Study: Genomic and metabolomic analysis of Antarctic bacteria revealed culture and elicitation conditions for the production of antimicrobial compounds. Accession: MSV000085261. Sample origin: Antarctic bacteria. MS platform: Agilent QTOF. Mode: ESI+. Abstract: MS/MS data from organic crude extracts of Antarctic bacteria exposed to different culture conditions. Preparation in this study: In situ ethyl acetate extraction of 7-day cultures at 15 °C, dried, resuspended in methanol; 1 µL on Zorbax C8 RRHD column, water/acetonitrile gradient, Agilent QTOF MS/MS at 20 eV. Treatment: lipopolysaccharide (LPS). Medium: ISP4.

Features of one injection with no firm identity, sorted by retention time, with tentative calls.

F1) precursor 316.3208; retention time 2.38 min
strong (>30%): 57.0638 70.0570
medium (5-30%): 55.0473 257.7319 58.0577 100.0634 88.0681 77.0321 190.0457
Composition C19H42NO2+; not identified further. This scan alone may not settle the call. Much of the strong signal is not assigned to this ion.

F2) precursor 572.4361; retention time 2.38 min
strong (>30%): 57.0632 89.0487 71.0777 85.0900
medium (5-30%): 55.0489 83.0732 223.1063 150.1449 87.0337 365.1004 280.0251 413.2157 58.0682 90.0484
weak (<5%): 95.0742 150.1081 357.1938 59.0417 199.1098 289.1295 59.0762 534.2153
Composition C28H62NO10+; not identified further. This scan alone may not settle the call. Much of the strong signal is not assigned to this ion.

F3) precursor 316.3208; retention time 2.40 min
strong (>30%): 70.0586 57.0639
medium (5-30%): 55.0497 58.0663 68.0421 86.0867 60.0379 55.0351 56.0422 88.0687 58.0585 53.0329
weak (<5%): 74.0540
Composition C19H42NO2+; not identified further. This scan alone may not settle the call. Much of the strong signal is not assigned to this ion.

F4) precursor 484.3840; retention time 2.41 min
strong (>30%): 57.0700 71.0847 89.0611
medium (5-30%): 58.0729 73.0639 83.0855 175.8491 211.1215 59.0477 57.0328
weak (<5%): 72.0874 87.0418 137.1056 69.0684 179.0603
Likely formula C24H50O8 ([M+NH4]+, ion C24H54NO8+). Likely class: Organooxygen compounds. (p = 0.89).
Peak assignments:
- m/z 57.0328 C3H5O+
- m/z 57.0700 C4H9+
- m/z 59.0477 C3H7O+
- m/z 71.0847 C5H11+
- m/z 73.0639 C4H9O+
- m/z 83.0855 C6H11+
Structure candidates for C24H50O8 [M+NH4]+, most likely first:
- CCCCCCCCCCOCCOCCOCCOCCOCCOCCOCCO 0.50
- CC(C)CCCCCCCOCCOCCOCCOCCOCCOCCOCCO 0.05
- CCCCCCCCOCCOCCOCCOCCOCCOCCOCCOCC 0.04
- not listed 0.41

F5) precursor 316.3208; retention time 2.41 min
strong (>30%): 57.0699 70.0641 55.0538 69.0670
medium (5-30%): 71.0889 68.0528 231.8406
Likely formula C19H41NO2 ([M+H]+, ion C19H42NO2+). (p = 0.74).
Peak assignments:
- m/z 55.0538 C4H7+
- m/z 57.0699 C4H9+
- m/z 70.0641 C4H8N+
Structure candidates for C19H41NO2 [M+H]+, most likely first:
- 2-[2-hydroxyethyl(pentadecyl)amino]ethanol, CCCCCCCCCCCCCCCN(CCO)CCO 0.10
- not listed 0.90

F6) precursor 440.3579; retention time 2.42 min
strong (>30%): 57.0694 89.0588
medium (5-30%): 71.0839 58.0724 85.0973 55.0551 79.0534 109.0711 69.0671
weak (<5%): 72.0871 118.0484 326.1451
Likely formula C22H46O7 ([M+NH4]+, ion C22H50NO7+). Likely class: Organooxygen compounds. (p = 0.83).
Peak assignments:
- m/z 55.0551 C4H7+
- m/z 57.0694 C4H9+
- m/z 71.0839 C5H11+
- m/z 79.0534 C6H7+
- m/z 89.0588 C4H9O2+
Structure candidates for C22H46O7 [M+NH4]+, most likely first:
- CCCCCCCCCCOCCOCCOCCOCCOCCOCCO 0.50
- not listed 0.50

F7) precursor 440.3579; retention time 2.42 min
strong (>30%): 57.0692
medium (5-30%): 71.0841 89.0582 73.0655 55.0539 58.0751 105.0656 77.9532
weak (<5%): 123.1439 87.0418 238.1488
Likely formula C22H46O7 ([M+NH4]+, ion C22H50NO7+). Likely class: Organooxygen compounds. (p = 0.83).
Peak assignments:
- m/z 55.0539 C4H7+
- m/z 57.0692 C4H9+
- m/z 71.0841 C5H11+
- m/z 73.0655 C4H9O+
- m/z 89.0582 C4H9O2+
Structure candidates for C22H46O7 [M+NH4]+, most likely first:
- CCCCCCCCCCOCCOCCOCCOCCOCCOCCO 0.50
- not listed 0.50

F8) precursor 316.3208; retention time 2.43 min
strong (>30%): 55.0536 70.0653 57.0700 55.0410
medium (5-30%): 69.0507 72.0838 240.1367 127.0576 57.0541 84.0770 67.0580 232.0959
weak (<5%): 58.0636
Likely formula C19H41NO2 ([M+H]+, ion C19H42NO2+). (p = 0.86).
Peak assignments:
- m/z 55.0536 C4H7+
- m/z 57.0700 C4H9+
- m/z 58.0636 C3H8N+
- m/z 70.0653 C4H8N+
Structure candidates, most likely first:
- Isopropyl palmitate, CCCCCCCCCCCCCCCC(=O)OC(C)C as [M+NH4]+ 0.10
- 8-[2-hydroxypropyl(octyl)amino]octan-1-ol, CCCCCCCCN(CCCCCCCCO)CC(C)O as [M+H]+ 0.05
- Ethyl heptadecanoate, CCCCCCCCCCCCCCCCC(=O)OCC as [M+NH4]+ 0.04
- 8-methylnonyl nonanoate, CCCCCCCCC(=O)OCCCCCCCC(C)C as [M+NH4]+ 0.04
- not listed 0.77

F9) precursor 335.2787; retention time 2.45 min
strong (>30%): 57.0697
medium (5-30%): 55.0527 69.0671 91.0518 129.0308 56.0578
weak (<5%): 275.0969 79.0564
Likely formula C18H38O5 ([M+H]+, ion C18H39O5+). Likely class: Organooxygen compounds. This scan alone may not settle the call. (p = 0.92).
Peak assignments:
- m/z 55.0527 C4H7+
- m/z 57.0697 C4H9+
Structure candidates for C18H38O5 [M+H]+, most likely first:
- 2-[2-[2-(2-decoxyethoxy)ethoxy]ethoxy]ethanol, CCCCCCCCCCOCCOCCOCCOCCO 0.42
- 2-[2-[2-[2-(3-methylnonoxy)ethoxy]ethoxy]ethoxy]ethanol, CCCCCCC(C)CCOCCOCCOCCOCCO 0.05
- not listed 0.53

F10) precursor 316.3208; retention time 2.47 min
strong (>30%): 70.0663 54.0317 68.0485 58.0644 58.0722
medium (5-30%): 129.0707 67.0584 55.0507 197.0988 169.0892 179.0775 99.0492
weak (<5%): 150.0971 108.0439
Composition C19H42NO2+; not identified further. This scan alone may not settle the call.

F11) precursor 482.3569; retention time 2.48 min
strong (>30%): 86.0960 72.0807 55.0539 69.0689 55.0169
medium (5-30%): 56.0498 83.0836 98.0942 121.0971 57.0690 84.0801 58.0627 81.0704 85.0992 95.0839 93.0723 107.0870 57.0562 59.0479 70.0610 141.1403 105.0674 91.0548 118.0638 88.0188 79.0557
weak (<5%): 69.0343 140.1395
By mass alone: 86.0960 C5H12N+, 84.0801 C5H10N+, 81.0704 C6H9+, 72.0807 C4H10N+, 69.0689 C5H9+, 59.0479 C3H7O+, 57.0690 C4H9+, 56.0498 C3H6N+, 55.0539 C4H7+, 55.0169 C3H3O+. Commonly read as 86.0960 (leucine or isoleucine immonium), though other structures fit. Tentative formulas, best first: C26H48N3O5+ (score 0.11, explains 74%). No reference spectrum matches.

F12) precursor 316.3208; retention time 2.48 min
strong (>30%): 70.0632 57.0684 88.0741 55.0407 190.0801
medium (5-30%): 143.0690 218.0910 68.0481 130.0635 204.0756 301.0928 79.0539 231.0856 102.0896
Likely formula C19H41NO2 ([M+H]+, ion C19H42NO2+). Much of the strong signal is not assigned to this ion.

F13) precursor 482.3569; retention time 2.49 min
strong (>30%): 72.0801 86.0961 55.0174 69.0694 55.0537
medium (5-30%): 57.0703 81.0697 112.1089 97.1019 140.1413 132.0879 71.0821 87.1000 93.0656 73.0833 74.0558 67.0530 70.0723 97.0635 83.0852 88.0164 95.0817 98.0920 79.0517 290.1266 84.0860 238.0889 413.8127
By mass alone: 140.1413 C9H18N+, 97.1019 C7H13+, 86.0961 C5H12N+, 83.0852 C6H11+, 81.0697 C6H9+, 72.0801 C4H10N+, 69.0694 C5H9+, 57.0703 C4H9+, 55.0537 C4H7+, 55.0174 C3H3O+. Commonly read as 86.0961 (leucine or isoleucine immonium), though other structures fit. Tentative formulas, best first: C26H48N3O5+ (score 0.10, explains 79%). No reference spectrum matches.

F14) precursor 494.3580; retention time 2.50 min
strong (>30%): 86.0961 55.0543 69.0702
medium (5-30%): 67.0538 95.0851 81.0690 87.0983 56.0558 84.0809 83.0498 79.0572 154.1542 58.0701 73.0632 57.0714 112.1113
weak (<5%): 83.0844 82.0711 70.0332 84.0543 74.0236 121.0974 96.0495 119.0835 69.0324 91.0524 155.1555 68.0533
By mass alone: 112.1113 C7H14N+, 86.0961 C5H12N+, 84.0809 C5H10N+, 69.0702 C5H9+, 55.0543 C4H7+. Commonly read as 86.0961 (leucine or isoleucine immonium), though other structures fit. Tentative formulas, best first: C25H53NO6P+ (score 0.40, explains 68%); C32H48NO3+ (score 0.17, explains 68%). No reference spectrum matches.

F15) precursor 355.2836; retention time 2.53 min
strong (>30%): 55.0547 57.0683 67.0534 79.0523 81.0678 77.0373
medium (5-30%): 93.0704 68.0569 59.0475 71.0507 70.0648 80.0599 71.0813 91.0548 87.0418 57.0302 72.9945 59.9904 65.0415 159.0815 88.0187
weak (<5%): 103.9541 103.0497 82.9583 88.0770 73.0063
By mass alone: 93.0704 C7H9+, 91.0548 C7H7+, 70.0648 C4H8N+, 59.0475 C3H7O+, 57.0683 C4H9+, 55.0547 C4H7+. No formula scored well. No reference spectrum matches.

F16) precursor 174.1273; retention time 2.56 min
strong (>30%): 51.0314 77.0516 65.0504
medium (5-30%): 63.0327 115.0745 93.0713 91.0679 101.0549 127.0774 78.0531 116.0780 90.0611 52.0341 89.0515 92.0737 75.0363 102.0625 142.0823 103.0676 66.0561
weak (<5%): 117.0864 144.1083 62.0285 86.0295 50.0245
Composition C12H16N+; not identified further. This scan alone may not settle the call. Much of the strong signal is not assigned to this ion.

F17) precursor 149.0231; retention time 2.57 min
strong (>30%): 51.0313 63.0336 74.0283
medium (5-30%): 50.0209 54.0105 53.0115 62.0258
Tentative composition C8H5O3+. This scan alone may not settle the call. Much of the strong signal is not assigned to this ion.

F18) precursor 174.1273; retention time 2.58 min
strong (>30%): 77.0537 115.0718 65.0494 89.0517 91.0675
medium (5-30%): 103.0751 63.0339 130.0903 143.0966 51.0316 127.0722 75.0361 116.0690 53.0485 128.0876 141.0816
Composition C12H16N+; not identified further. This scan alone may not settle the call. Much of the strong signal is not assigned to this ion.

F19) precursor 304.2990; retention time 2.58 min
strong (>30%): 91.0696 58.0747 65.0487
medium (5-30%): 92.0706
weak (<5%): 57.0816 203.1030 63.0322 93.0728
Composition C21H38N+; not identified further. Much of the strong signal is not assigned to this ion.
